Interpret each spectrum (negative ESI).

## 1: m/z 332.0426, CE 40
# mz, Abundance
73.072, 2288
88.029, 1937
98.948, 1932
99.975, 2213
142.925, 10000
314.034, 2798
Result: Reads as inorganic or metal-containing ion. This scan alone may not settle the call. (p = 0.78). RT = 11.7 min

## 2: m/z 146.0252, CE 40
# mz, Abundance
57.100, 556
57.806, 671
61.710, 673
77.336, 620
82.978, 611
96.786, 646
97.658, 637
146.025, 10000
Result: Ion formula probably C8H4NO2-. This scan alone may not settle the call. RT = 11.8 min

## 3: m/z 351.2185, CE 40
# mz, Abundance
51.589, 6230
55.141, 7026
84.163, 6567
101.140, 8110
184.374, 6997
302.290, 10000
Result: Ion formula probably C20H31O5-. This scan alone may not settle the call. Much of the strong signal is not assigned to this ion. RT = 11.7 min

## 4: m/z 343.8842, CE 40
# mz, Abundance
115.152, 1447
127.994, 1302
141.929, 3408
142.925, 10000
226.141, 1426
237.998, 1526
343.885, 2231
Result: Reads as inorganic or metal-containing ion. This scan alone may not settle the call. (p = 0.78). RT = 11.8 min

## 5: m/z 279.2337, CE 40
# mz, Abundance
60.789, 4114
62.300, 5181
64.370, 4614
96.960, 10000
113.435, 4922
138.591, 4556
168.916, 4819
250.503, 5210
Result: Composition C18H31O2-; not identified further. This scan alone may not settle the call. Much of the strong signal is not assigned to this ion. RT = 11.8 min

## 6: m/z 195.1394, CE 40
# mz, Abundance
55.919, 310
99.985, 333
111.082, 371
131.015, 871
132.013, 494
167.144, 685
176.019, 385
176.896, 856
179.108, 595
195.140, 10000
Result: Ion formula probably C12H19O2-. RT = 11.9 min

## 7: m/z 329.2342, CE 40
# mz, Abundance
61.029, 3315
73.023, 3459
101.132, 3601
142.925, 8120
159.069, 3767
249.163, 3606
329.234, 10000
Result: Ion formula probably C18H33O5-. Much of the strong signal is not assigned to this ion. The spectrum may be mixed. RT = 11.8 min

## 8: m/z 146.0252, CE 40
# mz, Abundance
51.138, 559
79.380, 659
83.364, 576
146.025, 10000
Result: Ion formula probably C8H4NO2-. This scan alone may not settle the call. RT = 11.6 min

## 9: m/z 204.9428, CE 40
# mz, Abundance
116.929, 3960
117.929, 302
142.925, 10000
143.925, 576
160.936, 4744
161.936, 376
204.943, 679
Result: Reads as inorganic or metal-containing ion. (p = 0.80). RT = 11.7 min

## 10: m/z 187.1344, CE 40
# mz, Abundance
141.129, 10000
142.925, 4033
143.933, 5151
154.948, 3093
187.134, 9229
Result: Composition C10H19O3-; not identified further. RT = 11.9 min

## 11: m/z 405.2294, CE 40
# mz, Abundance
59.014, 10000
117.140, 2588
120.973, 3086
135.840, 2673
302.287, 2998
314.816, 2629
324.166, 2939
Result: Ion formula probably C23H33O6-. Much of the strong signal is not assigned to this ion. RT = 11.7 min

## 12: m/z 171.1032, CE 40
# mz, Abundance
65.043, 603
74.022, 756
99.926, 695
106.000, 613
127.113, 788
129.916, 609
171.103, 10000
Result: Ion formula probably C9H15O3-. RT = 11.6 min

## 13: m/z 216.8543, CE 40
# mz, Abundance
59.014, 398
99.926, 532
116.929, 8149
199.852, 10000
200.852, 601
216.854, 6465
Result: Reads as inorganic or metal-containing ion. (p = 0.80). RT = 11.8 min

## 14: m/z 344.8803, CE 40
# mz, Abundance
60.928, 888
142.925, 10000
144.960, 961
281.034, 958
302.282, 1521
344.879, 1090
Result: Reads as inorganic or metal-containing ion. (p = 0.65). RT = 11.7 min

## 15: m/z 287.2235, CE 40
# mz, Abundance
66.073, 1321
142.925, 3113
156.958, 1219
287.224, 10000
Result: Ion formula probably C16H31O4-. RT = 11.6 min

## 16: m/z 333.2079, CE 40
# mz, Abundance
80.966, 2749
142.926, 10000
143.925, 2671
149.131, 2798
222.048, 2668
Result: Ion formula probably C20H29O4-. Much of the strong signal is not assigned to this ion. RT = 11.9 min

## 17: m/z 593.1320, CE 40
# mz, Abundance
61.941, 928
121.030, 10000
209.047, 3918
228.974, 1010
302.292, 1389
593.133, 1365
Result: Ion formula probably C30H25O13-. (p = 0.77). RT = 11.7 min.
Peak assignments: 121.030 C7H5O2- | 209.047 C10H9O5- | 593.133 precursor

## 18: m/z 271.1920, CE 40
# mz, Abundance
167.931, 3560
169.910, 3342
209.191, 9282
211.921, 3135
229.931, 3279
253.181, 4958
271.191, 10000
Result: A weak lead: FA 15:1;O2, C15H28O4, [M-H]-. (p = 0.61). RT = 11.9 min.
Peak assignments: 209.191 C14H25O- loss of CH2O3 | 253.181 C15H25O3- loss of H2O | 271.191 precursor

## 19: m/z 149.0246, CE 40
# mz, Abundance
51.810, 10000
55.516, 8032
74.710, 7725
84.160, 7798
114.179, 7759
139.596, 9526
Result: Ion formula probably C8H5O3-. This scan alone may not settle the call. Much of the strong signal is not assigned to this ion. RT = 11.8 min

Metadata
Organism or sample type: Mus musculus
Instrument: Thermo Q Exactive HF hybrid Orbitrap
Study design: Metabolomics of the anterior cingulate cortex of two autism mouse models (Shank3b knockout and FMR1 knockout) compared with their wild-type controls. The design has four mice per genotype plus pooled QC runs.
Sample: strain: C57 (wild-type control for Shank3b); genotype: wild type; material: anterior cingulate cortex; chromatography: Reversed phase; Thermo Hypersil GOLD aQ (100 x 2.1mm,1.9um); treatment: WT
Data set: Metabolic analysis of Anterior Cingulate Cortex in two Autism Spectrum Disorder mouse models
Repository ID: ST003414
